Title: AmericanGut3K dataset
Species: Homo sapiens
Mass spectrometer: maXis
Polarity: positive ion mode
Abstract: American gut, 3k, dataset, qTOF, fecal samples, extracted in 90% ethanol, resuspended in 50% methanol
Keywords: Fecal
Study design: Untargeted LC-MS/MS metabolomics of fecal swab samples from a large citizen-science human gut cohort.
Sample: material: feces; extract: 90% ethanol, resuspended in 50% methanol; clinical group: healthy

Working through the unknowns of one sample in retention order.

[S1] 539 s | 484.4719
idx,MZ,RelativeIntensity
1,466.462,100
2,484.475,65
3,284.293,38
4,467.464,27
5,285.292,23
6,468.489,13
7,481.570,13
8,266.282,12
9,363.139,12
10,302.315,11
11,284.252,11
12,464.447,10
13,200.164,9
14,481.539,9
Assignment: Mass differences fit H2O to 466.462. Ion C30H62NO3+, likely [M+H]+ of C30H61NO3; structure open.

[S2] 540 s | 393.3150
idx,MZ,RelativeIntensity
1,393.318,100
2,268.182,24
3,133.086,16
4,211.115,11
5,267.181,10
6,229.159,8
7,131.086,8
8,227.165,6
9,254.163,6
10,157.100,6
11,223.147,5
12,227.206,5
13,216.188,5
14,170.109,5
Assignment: Small ions: 157.100 C12H13+, 131.086 C10H11+.

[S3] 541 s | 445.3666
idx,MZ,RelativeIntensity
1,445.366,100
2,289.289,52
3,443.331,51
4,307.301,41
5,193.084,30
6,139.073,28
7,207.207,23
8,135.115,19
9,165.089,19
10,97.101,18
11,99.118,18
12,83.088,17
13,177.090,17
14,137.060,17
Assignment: Ion formula probably C29H49O3+.

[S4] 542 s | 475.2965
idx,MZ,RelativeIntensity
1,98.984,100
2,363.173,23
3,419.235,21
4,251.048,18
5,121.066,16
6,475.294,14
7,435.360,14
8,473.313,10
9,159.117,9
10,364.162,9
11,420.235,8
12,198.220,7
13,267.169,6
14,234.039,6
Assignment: Mass differences fit C4H8 to 419.235. Ion formula probably C28H44O4P+.
Candidates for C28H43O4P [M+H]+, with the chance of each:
bis(2,4-ditert-butylphenyl) hydrogen phosphate, CC(C)(C)c1ccc(OP(=O)(O)Oc2ccc(C(C)(C)C)cc2C(C)(C)C)c(C(C)(C)C)c1 (0.09)
bis(2,6-ditert-butylphenyl) hydrogen phosphate, CC(C)(C)c1cccc(C(C)(C)C)c1OP(=O)(O)Oc1c(C(C)(C)C)cccc1C(C)(C)C (0.04)
CC(C)(C)CC(C)(C)c1ccc(OP(=O)(O)Oc2ccc(C(C)(C)CC(C)(C)C)cc2)cc1 (0.03)
none of these (0.84)

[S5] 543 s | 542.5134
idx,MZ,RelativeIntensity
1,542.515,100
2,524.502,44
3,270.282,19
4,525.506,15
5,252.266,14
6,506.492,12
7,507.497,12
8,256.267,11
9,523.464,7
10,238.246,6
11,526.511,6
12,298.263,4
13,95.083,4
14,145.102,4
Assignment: Mass differences fit H2O to 524.502, 2 H2O to 506.492. Ion C33H68NO4+, likely [M+H]+ of C33H67NO4; structure open.

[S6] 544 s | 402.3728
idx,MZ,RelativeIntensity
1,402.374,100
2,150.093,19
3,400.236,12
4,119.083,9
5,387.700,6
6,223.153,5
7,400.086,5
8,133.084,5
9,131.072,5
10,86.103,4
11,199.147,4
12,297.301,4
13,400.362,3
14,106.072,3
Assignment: Ion formula probably C27H48NO+. This scan alone may not settle the call.

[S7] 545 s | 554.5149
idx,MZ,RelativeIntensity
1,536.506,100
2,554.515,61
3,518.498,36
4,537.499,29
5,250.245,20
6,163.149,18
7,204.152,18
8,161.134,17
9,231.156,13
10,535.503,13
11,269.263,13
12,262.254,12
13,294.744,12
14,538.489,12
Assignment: Ion formula probably C34H68NO4+.

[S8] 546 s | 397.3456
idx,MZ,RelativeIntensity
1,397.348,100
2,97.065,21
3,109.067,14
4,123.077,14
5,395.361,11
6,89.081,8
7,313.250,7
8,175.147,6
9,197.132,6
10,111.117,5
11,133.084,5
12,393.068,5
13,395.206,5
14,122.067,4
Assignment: Ion formula probably C28H45O+.

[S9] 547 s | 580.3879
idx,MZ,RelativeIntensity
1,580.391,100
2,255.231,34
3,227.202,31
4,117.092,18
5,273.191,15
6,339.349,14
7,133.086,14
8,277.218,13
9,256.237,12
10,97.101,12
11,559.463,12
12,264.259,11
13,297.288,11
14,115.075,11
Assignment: Small ions: 133.086 C6H13O3+, 117.092 C6H13O2+, 97.101 C7H13+.

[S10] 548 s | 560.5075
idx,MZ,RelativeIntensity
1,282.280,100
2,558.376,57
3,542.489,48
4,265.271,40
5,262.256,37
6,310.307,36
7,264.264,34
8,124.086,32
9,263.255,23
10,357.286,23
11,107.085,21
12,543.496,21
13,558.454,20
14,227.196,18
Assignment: Small ions: 124.086 C6H10N3+, 107.085 C8H11+.

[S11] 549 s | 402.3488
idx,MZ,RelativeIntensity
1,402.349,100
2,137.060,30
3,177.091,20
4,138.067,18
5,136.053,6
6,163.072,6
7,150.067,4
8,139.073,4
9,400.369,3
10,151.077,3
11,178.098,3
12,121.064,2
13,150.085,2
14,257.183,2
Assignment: Candidate ion formulas, none certain: C23H49NO2P+ 0.14.

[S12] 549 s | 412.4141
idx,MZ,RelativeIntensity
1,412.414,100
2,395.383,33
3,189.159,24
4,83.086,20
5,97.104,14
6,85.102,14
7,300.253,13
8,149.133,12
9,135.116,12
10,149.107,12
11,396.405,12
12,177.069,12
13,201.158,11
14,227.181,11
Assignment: Ion formula probably C26H54NO2+.

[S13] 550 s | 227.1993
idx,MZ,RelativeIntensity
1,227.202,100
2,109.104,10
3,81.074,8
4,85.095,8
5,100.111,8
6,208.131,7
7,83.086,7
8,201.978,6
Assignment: Ion formula probably C14H27O2+. This scan alone may not settle the call.

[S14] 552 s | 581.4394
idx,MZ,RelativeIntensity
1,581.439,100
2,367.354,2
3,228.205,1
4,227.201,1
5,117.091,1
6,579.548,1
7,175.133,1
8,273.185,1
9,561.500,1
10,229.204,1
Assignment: Ion formula probably C32H62NaO7+. This ion alone may not settle the call.

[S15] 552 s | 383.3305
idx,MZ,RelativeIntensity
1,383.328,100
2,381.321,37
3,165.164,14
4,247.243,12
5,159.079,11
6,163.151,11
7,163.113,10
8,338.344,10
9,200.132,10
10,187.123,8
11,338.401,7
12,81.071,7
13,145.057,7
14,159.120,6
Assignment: Small ions: 165.164 C12H21+.
